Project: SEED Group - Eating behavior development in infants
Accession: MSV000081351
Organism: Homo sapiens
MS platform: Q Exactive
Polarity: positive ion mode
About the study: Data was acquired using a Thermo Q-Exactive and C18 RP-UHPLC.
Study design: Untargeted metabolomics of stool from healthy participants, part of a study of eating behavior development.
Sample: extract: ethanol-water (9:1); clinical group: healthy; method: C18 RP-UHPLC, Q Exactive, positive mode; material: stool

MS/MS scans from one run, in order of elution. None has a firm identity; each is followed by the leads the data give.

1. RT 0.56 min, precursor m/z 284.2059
240.1523: 5
239.1488: 100 (C10H23O6+)
195.1228: 5 (C8H19O5+)
177.1120: 12
151.0963: 6 (C6H15O4+)
133.0858: 73
89.0597: 97 (C4H9O2+)
ID: Tentatively 3,6,9,12,15-Pentaoxaheptadecan-1-ol, CCOCCOCCOCCOCCOCCO (C12H26O6, [M+NH4]+). Likely class: Organooxygen compounds. Confidence 0.55.
Chance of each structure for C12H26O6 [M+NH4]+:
  55% 3,6,9,12,15-Pentaoxaheptadecan-1-ol, CCOCCOCCOCCOCCOCCO
  45% none of these

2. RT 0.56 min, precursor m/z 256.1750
240.1521: 3
239.1487: 49 (C10H23O6+)
195.1227: 4
177.1120: 8 (C8H17O4+)
151.0964: 5 (C6H15O4+)
133.0858: 60
89.0596: 100 (C4H9O2+)
ID: Likely pentaethylene glycol, OCCOCCOCCOCCOCCO or a close isomer (C10H22O6, [M+NH4]+). Likely class: Organooxygen compounds. Confidence 0.75.
Chance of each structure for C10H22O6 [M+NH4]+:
  46% pentaethylene glycol, OCCOCCOCCOCCOCCO
  54% none of these

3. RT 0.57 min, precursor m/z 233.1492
233.1494: 10 (C10H21N2O4+ precursor)
215.1389: 5 (C10H19N2O3+)
187.1439: 19 (C9H19N2O2+)
139.0514: 4
132.1018: 28 (C6H14NO2+)
101.0709: 5 (C4H9N2O+)
87.0997: 6
86.0964: 36 (C5H12N+)
74.0602: 100 (C3H8NO+)
58.0656: 3
56.0499: 9 (C3H6N+)
ID: Likely formula C10H20N2O4 ([M+H]+, ion C10H21N2O4+). Likely class: Carboxylic acids and derivatives. Confidence 0.98.
Chance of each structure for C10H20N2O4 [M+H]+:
  30% Threonylleucine, CC(C)CC(NC(=O)C(N)C(C)O)C(=O)O
  10% Thr-Ile, CCC(C)C(NC(=O)C(N)C(C)O)C(=O)O
  60% none of these

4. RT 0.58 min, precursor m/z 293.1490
293.1489: 100 (C15H21N2O4+ precursor)
249.0419: 12
247.1370: 3
247.1075: 4 (C13H15N2O3+)
247.0485: 8
246.1334: 12
205.0159: 13
179.0000: 7
177.0430: 5
152.1071: 5 (C9H14NO+)
150.0912: 9 (C9H12NO+)
144.1019: 4 (C7H14NO2+)
136.0759: 4 (C8H10NO+)
132.1019: 6 (C6H14NO2+)
120.0806: 4 (C8H10N+)
116.0706: 20 (C5H10NO2+)
114.0549: 30 (C5H8NO2+)
111.0441: 6 (C6H7O2+)
98.0963: 7 (C6H12N+)
96.0443: 19 (C5H6NO+)
88.0393: 8 (C3H6NO2+)
86.0965: 6 (C5H12N+)
84.0808: 8 (C5H10N+)
83.0492: 8 (C5H7O+)
81.0336: 24 (C5H5O+)
70.0654: 23 (C4H8N+)
56.9652: 3
55.0547: 3 (C4H7+)
ID: Tentative composition C15H21N2O4+. Confidence 0.67.

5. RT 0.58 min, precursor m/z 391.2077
373.1993: 18
355.1863: 64 (C17H27N2O6+)
332.0432: 8
307.1644: 68 (C16H23N2O4+)
299.0761: 16
276.0750: 7
248.1489: 14 (C11H22NO5+)
232.1176: 22 (C10H18NO5+)
230.1386: 69 (C11H20NO4+)
229.1545: 19 (C11H21N2O3+)
221.0331: 12
212.1276: 13 (C11H18NO3+)
203.0227: 24
194.1176: 8 (C11H16NO2+)
167.0336: 9 (C8H7O4+)
166.0863: 7 (C9H12NO2+)
164.1071: 20 (C10H14NO+)
149.0233: 100 (C8H5O3+)
128.0703: 19 (C6H10NO2+)
116.0706: 33 (C5H10NO2+)
111.0442: 15 (C6H7O2+)
96.0443: 8 (C5H6NO+)
86.0965: 35 (C5H12N+)
84.0808: 12 (C5H10N+)
81.0336: 18 (C5H5O+)
71.0859: 16 (C5H11+)
70.0653: 17 (C4H8N+)
57.0703: 8 (C4H9+)
ID: Likely formula C17H30N2O8 ([M+H]+, ion C17H31N2O8+). Likely class: Carboxylic acids and derivatives. This scan alone may not settle the call. Confidence 0.87.

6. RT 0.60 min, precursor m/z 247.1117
247.1126: 47 (C10H19N2O3S+ precursor)
229.1180: 7
215.0890: 27
212.0917: 15
201.1232: 9 (C9H17N2O3+)
201.0795: 5
199.1075: 8 (C9H15N2O3+)
187.1075: 9 (C8H15N2O3+)
183.1129: 5 (C9H15N2O2+)
175.0641: 13
166.0862: 17 (C9H12NO2+)
157.0535: 11
144.0807: 5 (C10H10N+)
141.1021: 15 (C7H13N2O+)
139.0516: 5
132.1018: 15 (C6H14NO2+)
132.0292: 7
116.0705: 100 (C5H10NO2+)
104.0528: 66 (C4H10NS+)
88.0392: 6 (C3H6NO2+)
87.0553: 8 (C3H7N2O+)
86.0965: 28 (C5H12N+)
84.0808: 9 (C5H10N+)
70.0654: 17 (C4H8N+)
69.0701: 6 (C5H9+)
61.0110: 7 (C2H5S+)
56.9652: 6
56.0499: 29 (C3H6N+)
ID: Tentatively Methionylproline, CSCCC(N)C(=O)N1CCCC1C(=O)O or a related isomer (C10H18N2O3S, [M+H]+). Likely class: Carboxylic acids and derivatives. Confidence 0.70.
Chance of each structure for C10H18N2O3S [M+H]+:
  70% Methionylproline, CSCCC(N)C(=O)N1CCCC1C(=O)O
  30% none of these

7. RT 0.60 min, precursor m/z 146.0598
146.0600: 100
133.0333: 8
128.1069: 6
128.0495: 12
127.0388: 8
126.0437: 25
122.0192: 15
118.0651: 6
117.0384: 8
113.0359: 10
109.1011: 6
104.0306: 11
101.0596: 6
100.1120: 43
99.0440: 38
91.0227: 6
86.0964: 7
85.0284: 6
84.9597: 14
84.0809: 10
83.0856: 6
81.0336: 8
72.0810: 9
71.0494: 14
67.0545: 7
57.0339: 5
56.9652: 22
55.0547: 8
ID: Tentative composition C9H8NO+. Much of the strong signal is not assigned to this ion.

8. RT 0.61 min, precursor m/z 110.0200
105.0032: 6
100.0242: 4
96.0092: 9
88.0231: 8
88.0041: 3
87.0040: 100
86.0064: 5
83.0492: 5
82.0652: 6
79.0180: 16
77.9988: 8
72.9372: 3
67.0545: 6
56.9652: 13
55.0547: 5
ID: Reads as magnesium adduct ion (MgC2H4N3O+). This scan alone may not settle the call. Confidence 0.89.

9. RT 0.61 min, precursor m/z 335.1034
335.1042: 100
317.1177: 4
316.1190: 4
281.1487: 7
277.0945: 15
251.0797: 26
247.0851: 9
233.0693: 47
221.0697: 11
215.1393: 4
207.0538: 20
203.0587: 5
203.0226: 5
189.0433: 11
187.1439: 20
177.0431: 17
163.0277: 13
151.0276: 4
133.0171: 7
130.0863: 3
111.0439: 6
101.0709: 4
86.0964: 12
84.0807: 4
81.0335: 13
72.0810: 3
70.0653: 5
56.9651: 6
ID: Reads as metal adduct ion. Confidence 0.61.

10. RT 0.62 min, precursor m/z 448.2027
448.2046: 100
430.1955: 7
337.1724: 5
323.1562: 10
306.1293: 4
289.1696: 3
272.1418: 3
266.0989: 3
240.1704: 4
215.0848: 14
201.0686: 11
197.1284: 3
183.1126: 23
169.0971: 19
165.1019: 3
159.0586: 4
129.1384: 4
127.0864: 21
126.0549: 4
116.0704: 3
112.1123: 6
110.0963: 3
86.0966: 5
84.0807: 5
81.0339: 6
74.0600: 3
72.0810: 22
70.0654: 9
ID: Low-mass fragments fit 129.1384 C7H17N2+, 126.0549 C6H8NO2+, 116.0704 C5H10NO2+, 112.1123 C7H14N+, 110.0963 C7H12N+, 86.0966 C5H12N+, 84.0807 C5H10N+, 81.0339 C5H5O+, 74.0600 C3H8NO+, 72.0810 C4H10N+, 70.0654 C4H8N+. Ranked ion formulas (unconfirmed): C23H28F2N3O4+ (96% of fragment height). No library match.

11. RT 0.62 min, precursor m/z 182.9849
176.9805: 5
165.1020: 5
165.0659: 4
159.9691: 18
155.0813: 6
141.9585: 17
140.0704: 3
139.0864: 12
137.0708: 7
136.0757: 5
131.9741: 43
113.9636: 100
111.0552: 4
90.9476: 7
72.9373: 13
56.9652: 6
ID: Reads as inorganic or metal-containing ion. Confidence 0.80.

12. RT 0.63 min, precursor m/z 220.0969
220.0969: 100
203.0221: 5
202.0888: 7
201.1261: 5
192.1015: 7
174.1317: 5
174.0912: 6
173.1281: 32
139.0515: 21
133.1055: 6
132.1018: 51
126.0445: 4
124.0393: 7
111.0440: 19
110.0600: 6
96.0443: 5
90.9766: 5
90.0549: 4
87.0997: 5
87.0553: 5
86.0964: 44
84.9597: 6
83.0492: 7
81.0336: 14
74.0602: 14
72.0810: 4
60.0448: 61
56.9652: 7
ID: Tentative composition C12H14NO3+.

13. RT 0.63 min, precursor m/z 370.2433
352.1397: 9
260.0441: 14
257.0440: 4
242.0336: 19
240.1527: 4
239.1488: 51 (C10H23O6+)
221.0334: 6
203.0222: 18
185.0117: 4
177.1123: 9 (C8H17O4+)
161.1321: 5 (C12H17+)
151.0965: 4 (C6H15O4+)
147.1169: 7 (C11H15+)
135.1170: 5 (C10H15+)
133.0859: 63
132.1019: 18 (C6H14NO2+)
111.0440: 4 (C6H7O2+)
110.0712: 4
109.1011: 5 (C8H13+)
95.0856: 7 (C7H11+)
89.0597: 100 (C4H9O2+)
87.0442: 6 (C4H7O2+)
86.0964: 22 (C5H12N+)
84.0809: 6 (C5H10N+)
81.0700: 5 (C6H9+)
81.0336: 10 (C5H5O+)
72.0810: 5 (C4H10N+)
70.0653: 8 (C4H8N+)
ID: Tentative composition C16H36NO8+. Another ion of the same compound would help confirm this. Confidence 0.62.

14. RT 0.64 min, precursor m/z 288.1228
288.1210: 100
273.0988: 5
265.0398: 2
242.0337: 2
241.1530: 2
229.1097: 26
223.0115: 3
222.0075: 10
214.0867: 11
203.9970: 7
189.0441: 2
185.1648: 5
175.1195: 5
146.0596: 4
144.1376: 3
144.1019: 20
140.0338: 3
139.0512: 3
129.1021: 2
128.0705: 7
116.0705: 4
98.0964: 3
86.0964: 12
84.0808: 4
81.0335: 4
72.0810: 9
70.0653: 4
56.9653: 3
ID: Ranked ion formulas (unconfirmed): C16H18NO4+ (73% of fragment height). Top candidate: [M+H]+ of C16H17NO4. Assuming C16H18NO4+: peaks explained: 214.0867 C13H12NO2+, 146.0596 C9H8NO+, 140.0338 C6H6NO3+, 128.0705 C6H10NO2+, 116.0705 C5H10NO2+, 98.0964 C6H12N+, 86.0964 C5H12N+, 84.0808 C5H10N+, 81.0335 C5H5O+, 72.0810 C4H10N+, 70.0653 C4H8N+. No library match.

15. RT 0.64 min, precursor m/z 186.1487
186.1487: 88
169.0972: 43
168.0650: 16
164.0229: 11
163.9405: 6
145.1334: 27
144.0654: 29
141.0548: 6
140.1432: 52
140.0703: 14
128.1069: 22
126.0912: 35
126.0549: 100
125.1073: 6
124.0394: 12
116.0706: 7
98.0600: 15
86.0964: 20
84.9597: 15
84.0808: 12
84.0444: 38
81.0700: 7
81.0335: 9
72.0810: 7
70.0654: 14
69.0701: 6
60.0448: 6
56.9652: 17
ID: Likely formula C10H19NO2 ([M+H]+, ion C10H20NO2+).

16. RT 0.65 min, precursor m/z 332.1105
332.1104: 100 (C15H19NNaO6+ precursor)
309.0672: 10
271.1202: 4
243.1335: 4
221.0337: 9
215.1391: 16
213.1597: 4
203.0224: 18
197.1285: 19
196.1442: 4
187.1077: 24
186.1243: 11 (C11H17NNa+)
185.1647: 16
185.0118: 5
155.0812: 5
132.1017: 6 (C6H14NO2+)
127.0867: 6
114.0911: 6 (C6H12NO+)
111.0437: 4 (C6H7O2+)
102.0549: 6 (C4H8NO2+)
90.0550: 14 (C3H8NO2+)
87.0442: 5 (C4H7O2+)
86.0965: 69 (C5H12N+)
84.0809: 6 (C5H10N+)
84.0445: 9 (C4H6NO+)
81.0336: 11 (C5H5O+)
72.0810: 36 (C4H10N+)
70.0654: 5 (C4H8N+)
ID: Tentative composition C15H19NNaO6+. Another ion of the same compound would help confirm this. Confidence 0.64.

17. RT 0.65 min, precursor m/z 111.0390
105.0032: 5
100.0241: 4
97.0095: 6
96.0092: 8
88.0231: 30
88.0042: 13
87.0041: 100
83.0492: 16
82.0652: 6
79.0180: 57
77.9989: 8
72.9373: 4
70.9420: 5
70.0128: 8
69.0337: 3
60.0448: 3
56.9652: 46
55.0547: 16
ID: No formula scored well. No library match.

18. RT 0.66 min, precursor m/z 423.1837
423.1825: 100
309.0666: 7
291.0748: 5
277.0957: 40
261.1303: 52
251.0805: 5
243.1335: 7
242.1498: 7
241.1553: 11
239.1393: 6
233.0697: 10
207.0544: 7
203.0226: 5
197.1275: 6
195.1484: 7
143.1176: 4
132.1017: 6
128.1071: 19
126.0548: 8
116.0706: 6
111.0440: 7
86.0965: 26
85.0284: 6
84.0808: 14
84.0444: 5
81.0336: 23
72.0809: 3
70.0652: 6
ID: Neutral losses: C6H10O5 to 261.1303. Low-mass fragments fit 128.1071 C7H14NO+, 116.0706 C5H10NO2+, 86.0965 C5H12N+, 85.0284 C4H5O2+, 84.0808 C5H10N+, 84.0444 C4H6NO+, 81.0336 C5H5O+, 72.0809 C4H10N+, 70.0652 C4H8N+. No formula scored well. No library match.

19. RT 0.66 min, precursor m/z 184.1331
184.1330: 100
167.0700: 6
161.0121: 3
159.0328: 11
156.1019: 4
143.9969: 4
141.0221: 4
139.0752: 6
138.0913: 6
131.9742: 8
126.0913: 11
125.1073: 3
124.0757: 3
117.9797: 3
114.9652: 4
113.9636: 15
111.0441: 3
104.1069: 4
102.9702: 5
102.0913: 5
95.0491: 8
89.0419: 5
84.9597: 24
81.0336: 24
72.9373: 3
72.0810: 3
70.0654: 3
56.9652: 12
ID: Tentative composition C10H18NO2+.
